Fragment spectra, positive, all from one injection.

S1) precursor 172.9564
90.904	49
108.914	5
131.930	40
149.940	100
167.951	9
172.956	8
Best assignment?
Likely inorganic or metal-containing ion. Confidence 0.80. tR 499 s.

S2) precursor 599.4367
57.034	6	C3H5O+
59.050	100	C3H7O+
74.097	11
117.092	15	C6H13O2+
217.900	10
217.927	10
303.333	5
What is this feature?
Tentatively PPG (10), CC(O)COC(C)COC(C)COC(C)COC(C)COC(C)COC(C)COC(C)COC(C)COC(C)CO or a related isomer (C30H62O11, [M+H]+). Another ion of the same compound would help confirm this. Confidence 0.55. tR 491 s.

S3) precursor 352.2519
57.071	7	C4H9+
58.066	1	C3H8N+
71.086	3	C5H11+
74.097	2	C4H12N+
84.081	12	C5H10N+
85.102	1	C6H13+
86.097	2	C5H12N+
166.053	8	C5H12NO3S+
182.048	1	C5H12NO4S+
184.064	27	C5H14NO4S+
214.252	2
352.251	100	C17H38NO4S+ precursor
What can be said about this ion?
Ion formula C17H38NO4S+; adduct and structure open. Confidence 0.99. tR 487 s.
Possible structures for C17H37NO4S [M+H]+ (probability): dodecyl-(2-hydroxy-3-sulfopropyl)-dimethylazanium, CCCCCCCCCCCC[N+](C)(C)CC(O)CS(=O)(=O)[O-] 0.30 | other 0.70

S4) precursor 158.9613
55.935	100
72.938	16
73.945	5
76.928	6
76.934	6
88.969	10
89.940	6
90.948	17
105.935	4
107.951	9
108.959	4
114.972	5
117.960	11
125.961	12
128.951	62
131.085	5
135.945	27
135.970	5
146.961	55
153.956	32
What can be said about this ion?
Likely inorganic or metal-containing ion. Confidence 0.80. tR 501 s.

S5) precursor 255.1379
57.071	2	C4H9+
80.948	2
95.086	2	C7H11+
109.101	3	C8H13+
120.057	3	C8H8O+•
130.077	2	C10H10+•
131.049	3	C9H7O+
131.085	4	C10H11+
152.018	2
157.101	3	C12H13+ (C5H6O2 lost)
181.101	4	C14H13+ (C3H6O2 lost)
195.118	3	C15H15+ (C2H4O2 lost)
195.138	5
208.954	3
209.133	4	C16H17+ (CH2O2 lost)
213.127	4
218.101	12
219.118	3	C17H15+ (2 H2O lost)
222.104	3	C16H14O+•
226.970	5
237.127	3
240.114	7	C16H16O2+•
255.138	100	C17H19O2+ precursor
What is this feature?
Ion formula probably C17H19O2+. Confidence 0.79. tR 490 s.

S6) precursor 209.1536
57.071	2	C4H9+
71.049	1	C4H7O+
105.966	2
107.086	2	C8H11+
109.101	2	C8H13+
117.959	4
135.970	4
149.096	3	C10H13O+ (C3H8O lost)
149.132	2	C11H17+ (C2H4O2 lost)
153.092	2	C9H13O2+ (C4H8 lost)
179.086	2
181.101	3
186.905	2
191.144	2	C13H19O+ (H2O lost)
194.109	3
194.130	5	C12H18O2+•
209.153	100	C13H21O2+ precursor
Identity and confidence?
Ion formula C13H21O2+; adduct and structure open. A better scan would help confirm this. Confidence 0.98. tR 498 s.

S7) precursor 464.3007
57.071	12	C4H9+
74.097	100	C4H12N+
217.815	12
217.842	9
303.329	4
Which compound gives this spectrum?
Ion formula probably C26H42NO6+. A better scan would help confirm this. Confidence 0.74. tR 497 s.

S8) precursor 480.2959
57.070	13	C4H9+
74.097	100	C4H12N+
218.831	14
What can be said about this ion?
Ion formula probably C26H42NO7+. Another ion of the same compound would help confirm this. Confidence 0.68. tR 488 s.

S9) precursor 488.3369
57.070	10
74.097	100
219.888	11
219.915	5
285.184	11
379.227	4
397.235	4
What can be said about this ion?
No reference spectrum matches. No confident formula. By mass alone: 74.097 C4H12N+, 57.070 C4H9+. tR 496 s.

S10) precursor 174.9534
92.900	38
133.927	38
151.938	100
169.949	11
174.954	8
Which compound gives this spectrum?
Likely inorganic or metal-containing ion. Confidence 0.80. tR 498 s.

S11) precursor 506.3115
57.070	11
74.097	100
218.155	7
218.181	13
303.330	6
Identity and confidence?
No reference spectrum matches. Candidate ion formulas, none certain: C28H44NO7+ (52% of fragment height). By mass alone: 74.097 C4H12N+, 57.070 C4H9+. tR 500 s.

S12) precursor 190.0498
107.906	27
113.964	9
121.028	5	C7H5O2+ (C3H3NO lost)
125.916	12
131.974	6
143.927	10
148.933	5
149.023	100	C8H5O3+ (C2H3N lost)
166.943	44
167.055	5
Identity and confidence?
Ion formula probably C10H8NO3+. Confidence 0.52. tR 492 s.

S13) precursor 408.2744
54.033	4
57.071	10	C4H9+
74.097	100	C4H12N+
223.960	10
What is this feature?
Ion formula probably C23H38NO5+. Confidence 0.82. tR 499 s.
Possible structures for C23H34O5 [M+NH4]+ (probability): Mevastatin, CCC(C)C(=O)OC1CCC=C2C=CC(C)C(CCC3CC(O)CC(=O)O3)C21 0.13 | other 0.87

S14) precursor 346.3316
57.071	7	C4H9+
70.066	10	C4H8N+
71.086	5	C5H11+
74.097	10	C4H12N+
88.076	22	C4H10NO+
102.092	11	C5H12NO+
150.112	3	C6H16NO3+
284.295	62	C18H38NO+ (C2H6O2 lost)
328.321	5
346.332	100	C20H44NO3+ precursor
Best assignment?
Tentatively 2-[2-(2-hydroxyethoxy)ethyl-tetradecylamino]ethanol, CCCCCCCCCCCCCCN(CCO)CCOCCO or a related isomer (C20H43NO3, [M+H]+). Confidence 0.52. tR 489 s.
Possible structures for C20H43NO3 [M+H]+ (probability): 2-[2-(2-hydroxyethoxy)ethyl-tetradecylamino]ethanol, CCCCCCCCCCCCCCN(CCO)CCOCCO 0.52 | other 0.48

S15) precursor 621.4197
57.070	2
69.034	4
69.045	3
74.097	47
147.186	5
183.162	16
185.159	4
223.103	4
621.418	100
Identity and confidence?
Ion formula C30H62NaO11+; adduct and structure open. Another ion of the same compound would help confirm this. tR 492 s.

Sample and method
Source given for the study: environmental samples
Instrument: Q Exactive
Preparation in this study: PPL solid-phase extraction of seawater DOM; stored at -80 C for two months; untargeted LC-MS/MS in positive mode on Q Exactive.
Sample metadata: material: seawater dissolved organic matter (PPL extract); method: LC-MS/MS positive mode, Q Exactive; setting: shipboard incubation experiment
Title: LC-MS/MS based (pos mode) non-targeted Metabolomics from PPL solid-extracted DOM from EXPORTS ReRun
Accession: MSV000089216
